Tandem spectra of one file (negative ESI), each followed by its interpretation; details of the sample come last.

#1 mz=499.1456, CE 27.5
[191.034,100] [C10H7O4-]  [192.038,5]  [147.044,2]
-> C22H27O13-; most likely C22H28O13 as [M-H]-. No structure assigned. Confidence 0.90.
Candidates for C22H28O13 [M-H]-, with the chance of each: Cc1cc(=O)c2c(O)cc(OC3OC(C)C(OC4OC(CO)C(O)C(O)C4O)C(O)C3O)cc2o1: 0.10; COc1cc(OC2OC(COC3OC(C)C(O)C(O)C3O)C(O)C(O)C2O)c2oc(=O)ccc2c1: 0.05; other: 0.85

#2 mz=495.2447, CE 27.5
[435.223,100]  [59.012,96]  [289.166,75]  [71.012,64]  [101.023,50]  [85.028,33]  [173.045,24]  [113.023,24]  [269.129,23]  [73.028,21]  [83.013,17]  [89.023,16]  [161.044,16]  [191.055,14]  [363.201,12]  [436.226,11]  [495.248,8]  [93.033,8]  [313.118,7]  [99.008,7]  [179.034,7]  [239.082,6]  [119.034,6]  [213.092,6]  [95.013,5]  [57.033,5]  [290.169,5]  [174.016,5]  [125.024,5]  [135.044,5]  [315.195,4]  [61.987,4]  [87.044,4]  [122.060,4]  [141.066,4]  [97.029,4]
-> Best ion formula, uncertain: C22H39O12-. The call may need more than this one scan.

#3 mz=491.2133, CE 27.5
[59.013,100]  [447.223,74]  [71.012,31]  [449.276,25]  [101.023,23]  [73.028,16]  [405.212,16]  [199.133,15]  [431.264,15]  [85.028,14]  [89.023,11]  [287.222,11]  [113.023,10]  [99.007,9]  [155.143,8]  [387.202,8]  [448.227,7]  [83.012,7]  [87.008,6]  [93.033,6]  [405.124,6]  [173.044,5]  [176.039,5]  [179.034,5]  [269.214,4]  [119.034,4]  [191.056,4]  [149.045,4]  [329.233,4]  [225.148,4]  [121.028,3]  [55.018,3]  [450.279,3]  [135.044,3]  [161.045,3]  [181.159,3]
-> Best ion formula, uncertain: C22H35O12-. The call may need more than this one scan.

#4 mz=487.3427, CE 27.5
[487.343,100] [C30H47O5- precursor]  [469.332,2] [C30H45O4- (H2O lost)]  [59.013,2]  [457.332,1] [C29H45O4- (CH2O lost)]  [439.325,1]
-> C30H47O5-; most likely C30H48O5 as [M-H]-. No structure assigned. Confidence 0.88.

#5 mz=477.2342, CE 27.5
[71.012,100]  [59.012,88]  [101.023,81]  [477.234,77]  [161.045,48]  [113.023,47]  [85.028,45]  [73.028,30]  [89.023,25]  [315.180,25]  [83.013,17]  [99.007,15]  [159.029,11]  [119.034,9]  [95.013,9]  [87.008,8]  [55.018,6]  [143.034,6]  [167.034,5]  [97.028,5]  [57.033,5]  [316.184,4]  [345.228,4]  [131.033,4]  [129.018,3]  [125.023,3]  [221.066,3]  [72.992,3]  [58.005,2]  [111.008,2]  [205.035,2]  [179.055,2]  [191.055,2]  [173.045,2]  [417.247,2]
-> Best ion formula, uncertain: C22H37O11-. The call may need more than this one scan.

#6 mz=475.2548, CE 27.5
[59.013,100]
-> Best ion formula, uncertain: C23H39O10-.

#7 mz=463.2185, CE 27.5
[209.118,100] [C12H17O3-]  [227.128,16] [C12H19O4-]  [59.012,13]  [253.092,12] [C9H17O8-]  [89.023,9]  [71.012,7]  [191.055,7]  [101.023,7]  [210.121,6]  [173.045,6] [C7H9O5-]  [300.027,5]  [83.049,5]  [135.044,4]  [163.112,4]  [179.034,4]  [149.044,3]  [271.025,3]  [161.024,3]  [301.035,3]  [93.033,2]  [113.023,2]  [85.028,2]  [165.128,2]  [73.028,2]
-> Best ion formula, uncertain: C21H35O11-. The call may need more than this one scan. Confidence 0.62.

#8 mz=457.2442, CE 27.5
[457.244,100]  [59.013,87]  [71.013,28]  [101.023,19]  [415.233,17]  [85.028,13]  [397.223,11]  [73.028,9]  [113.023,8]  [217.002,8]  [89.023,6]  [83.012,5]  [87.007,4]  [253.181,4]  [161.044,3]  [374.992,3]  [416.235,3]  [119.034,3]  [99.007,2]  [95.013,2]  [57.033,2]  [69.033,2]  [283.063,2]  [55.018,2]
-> Precursor loses C2H2O to 415.233, C2H4O2 to 397.223.

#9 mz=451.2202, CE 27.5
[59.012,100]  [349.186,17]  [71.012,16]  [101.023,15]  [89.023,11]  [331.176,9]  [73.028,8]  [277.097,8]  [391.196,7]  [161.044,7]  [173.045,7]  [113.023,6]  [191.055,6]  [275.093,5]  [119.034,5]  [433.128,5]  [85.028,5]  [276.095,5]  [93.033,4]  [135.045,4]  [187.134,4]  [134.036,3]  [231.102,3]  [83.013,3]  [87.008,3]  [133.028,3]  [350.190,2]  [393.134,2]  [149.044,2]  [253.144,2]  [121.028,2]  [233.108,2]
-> Best ion formula, uncertain: C20H35O11-.

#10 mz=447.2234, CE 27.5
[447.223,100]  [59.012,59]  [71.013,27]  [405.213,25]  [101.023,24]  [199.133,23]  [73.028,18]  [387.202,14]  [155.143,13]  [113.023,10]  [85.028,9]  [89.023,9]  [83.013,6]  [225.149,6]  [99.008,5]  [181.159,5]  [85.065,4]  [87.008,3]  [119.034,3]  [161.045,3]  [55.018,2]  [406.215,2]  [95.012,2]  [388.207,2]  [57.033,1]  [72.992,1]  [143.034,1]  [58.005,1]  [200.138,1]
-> Best ion formula, uncertain: C21H35O10-. The call may need more than this one scan.

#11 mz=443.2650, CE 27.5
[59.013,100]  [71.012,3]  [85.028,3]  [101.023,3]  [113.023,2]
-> Best ion formula, uncertain: C23H39O8-. The call may need more than this one scan.

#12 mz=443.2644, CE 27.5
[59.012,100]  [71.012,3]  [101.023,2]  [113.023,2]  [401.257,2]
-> Best ion formula, uncertain: C23H39O8-. The call may need more than this one scan.

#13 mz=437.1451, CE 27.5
[215.071,100] [C13H11O3-]  [59.012,28]  [173.060,15]  [216.074,7]  [437.144,6] [C21H25O10- precursor]  [172.052,5]  [233.081,4]  [377.123,3]  [395.135,3]  [73.028,2]  [263.092,2]  [71.012,2]
-> C21H25O10-; most likely C21H26O10 as [M-H]-. No structure assigned. Confidence 0.78.

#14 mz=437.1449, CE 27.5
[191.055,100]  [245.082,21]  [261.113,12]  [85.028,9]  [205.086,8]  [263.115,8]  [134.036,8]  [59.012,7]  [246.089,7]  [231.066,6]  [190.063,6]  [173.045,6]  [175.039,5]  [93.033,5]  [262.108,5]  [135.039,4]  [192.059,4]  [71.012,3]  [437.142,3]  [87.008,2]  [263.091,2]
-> Composition C21H25O10-; not identified further.

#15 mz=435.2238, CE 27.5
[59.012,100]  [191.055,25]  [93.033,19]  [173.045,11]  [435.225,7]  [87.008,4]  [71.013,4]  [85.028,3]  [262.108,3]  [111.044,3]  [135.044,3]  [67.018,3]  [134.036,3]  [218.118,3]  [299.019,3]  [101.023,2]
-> Best ion formula, uncertain: C20H35O10-. The call may need more than this one scan.

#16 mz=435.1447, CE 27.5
[405.135,100] [C24H21O6- (CH2O lost)]  [239.071,95] [C15H11O3-]  [435.144,88] [C25H23O7- precursor]  [282.053,39] [C16H10O5-•]  [197.060,37] [C13H9O2-]  [227.071,34] [C14H11O3-]  [297.077,28] [C17H13O5-]  [165.018,28]  [93.033,21]  [375.087,20] [C22H15O6- (C3H8O lost)]  [179.034,15] [C9H7O4-]  [417.134,15] [C25H21O6- (H2O lost)]  [180.042,13] [C9H8O4-•]  [390.111,12] [C23H18O6-•]  [59.013,12]  [145.029,12]  [283.060,12]  [225.055,11] [C14H9O3-]  [406.138,10]  [237.055,10] [C15H9O3-]  [387.088,9] [C23H15O6- (C2H8O lost)]  [281.045,9] [C16H9O5-]  [207.065,8] [C11H11O4-]  [238.062,8]  [251.071,8] [C16H11O3-]  [240.074,8]  [389.100,7]  [253.087,7] [C16H13O3-]  [192.042,7]  [391.118,7] [C23H19O6- (C2H4O lost)]  [269.045,7] [C15H9O5-]  [402.110,7]  [420.121,7]  [185.060,7] [C12H9O2-]  [195.065,6]  [211.076,6] [C14H11O2-]
-> [M-H]- of C25H24O7; a weak lead is COc1cc(C2Oc3cc(O)c4c(c3C2CO)CCc2cc(O)ccc2-4)cc(OC)c1O or something close to it. Confidence 0.50.
Candidates for C25H24O7 [M-H]-, with the chance of each: COc1cc(C2Oc3cc(O)c4c(c3C2CO)CCc2cc(O)ccc2-4)cc(OC)c1O: 0.35; COc1cc(C2Oc3cc(O)c4c(c3CC2O)CCc2cc(O)ccc2-4)cc(OC)c1O: 0.04; other: 0.61

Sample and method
Organism listed for the study: Hemerocallis fulva
MS platform: Q Exactive
Title: Reference metabolome of Hemerocallis fulva, several tissues, redundant spectra removed
